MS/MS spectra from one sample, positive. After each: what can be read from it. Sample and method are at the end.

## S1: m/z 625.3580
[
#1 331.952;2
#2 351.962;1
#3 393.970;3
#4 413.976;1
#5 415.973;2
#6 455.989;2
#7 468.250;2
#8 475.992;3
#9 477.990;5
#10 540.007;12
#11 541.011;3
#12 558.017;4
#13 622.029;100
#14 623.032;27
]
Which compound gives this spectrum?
Ion formula probably C34H49N4O7+. A better scan would help confirm this. Some main peaks are unassigned, so the spectrum may be mixed. RT = 256 s

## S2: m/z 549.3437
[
#1 227.152;1
#2 285.157;1
#3 299.175;44 "C18H23N2O2+"
#4 300.183;100
#5 301.186;23
#6 302.194;2
#7 424.260;11
#8 425.267;18 "C27H37O4+"
#9 426.274;5 "C25H36N3O3+"
#10 549.343;32 "C32H45N4O4+ precursor"
]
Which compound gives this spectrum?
Likely formula C32H44N4O4 ([M+H]+, ion C32H45N4O4+). Likely class: Tetrapyrroles and derivatives. A better scan would help confirm this. RT = 273 s

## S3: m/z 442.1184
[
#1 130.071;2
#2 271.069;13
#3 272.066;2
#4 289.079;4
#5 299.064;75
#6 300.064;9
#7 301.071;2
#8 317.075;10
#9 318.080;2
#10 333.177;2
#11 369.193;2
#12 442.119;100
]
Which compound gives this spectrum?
[M+Na]+ of C20H19F2N3O5, probably Dolutegravir, CC1CCOC2Cn3cc(C(=O)NCc4ccc(F)cc4F)c(=O)c(O)c3C(=O)N12. Likely class: Pyridines and derivatives. RT = 277 s.
Ranked candidates for C20H19F2N3O5 [M+Na]+: Dolutegravir, CC1CCOC2Cn3cc(C(=O)NCc4ccc(F)cc4F)c(=O)c(O)c3C(=O)N12 0.87; other 0.13

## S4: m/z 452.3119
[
#1 110.072;48
#2 112.085;6
#3 120.086;5
#4 156.075;35
#5 157.078;6
#6 310.131;5
#7 325.154;18
#8 326.155;7
#9 391.286;6
#10 406.304;25 "C26H41NNaO+ (loss of CH2O2)"
#11 407.309;13
#12 431.332;13
#13 449.283;15
#14 452.312;100 "C27H43NNaO3+ precursor"
]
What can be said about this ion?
Ion formula probably C27H43NNaO3+. This ion alone may not settle the call. RT = 260 s

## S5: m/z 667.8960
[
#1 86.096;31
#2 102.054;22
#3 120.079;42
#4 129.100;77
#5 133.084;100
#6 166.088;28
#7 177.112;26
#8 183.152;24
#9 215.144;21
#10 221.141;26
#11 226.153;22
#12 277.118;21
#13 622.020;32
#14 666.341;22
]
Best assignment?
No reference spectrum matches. No confident formula. Small ions: 102.054 C4H8NO2+, 86.096 C5H12N+. RT = 253 s

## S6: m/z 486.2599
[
#1 161.132;20 "C12H17+"
#2 180.100;13 "C10H14NO2+"
#3 182.080;18 "C9H12NO3+"
#4 273.222;46 "C19H29O+"
#5 299.065;12 "C15H11N2O5+"
#6 345.145;24
#7 346.151;40
#8 359.162;16
#9 361.175;70 "C19H25N2O5+"
#10 362.176;17
#11 383.292;26
#12 412.320;22
#13 430.331;67
#14 486.260;100 "C26H36N3O6+ precursor"
]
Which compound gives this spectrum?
Likely formula C26H35N3O6 ([M+H]+, ion C26H36N3O6+). A better scan would help confirm this. RT = 283 s

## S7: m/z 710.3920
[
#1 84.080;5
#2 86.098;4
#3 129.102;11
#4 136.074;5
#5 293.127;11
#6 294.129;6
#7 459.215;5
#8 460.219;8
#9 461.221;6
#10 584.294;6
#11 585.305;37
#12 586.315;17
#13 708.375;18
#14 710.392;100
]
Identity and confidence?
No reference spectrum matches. No confident formula. Small ions: 86.098 C5H12N+, 84.080 C5H10N+. RT = 272 s

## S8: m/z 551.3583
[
#1 120.079;2
#2 126.090;3
#3 166.088;2
#4 180.101;2
#5 299.173;3
#6 300.177;3
#7 301.191;58 "C18H25N2O2+"
#8 302.196;12
#9 426.211;2
#10 426.275;100
#11 427.281;36
#12 428.280;3
#13 551.359;65 "C32H47N4O4+ precursor"
]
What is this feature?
Ion formula probably C32H47N4O4+. RT = 279 s

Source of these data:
Species: Homo sapiens
Instrument: maXis
Preparation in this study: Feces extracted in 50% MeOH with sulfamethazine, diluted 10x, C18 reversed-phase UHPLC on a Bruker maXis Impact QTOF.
Extract: 50% methanol
Method: C18 RP-UHPLC, Bruker maXis Impact
Clinical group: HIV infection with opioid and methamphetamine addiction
Material: feces
Treatment: with buffer
Title: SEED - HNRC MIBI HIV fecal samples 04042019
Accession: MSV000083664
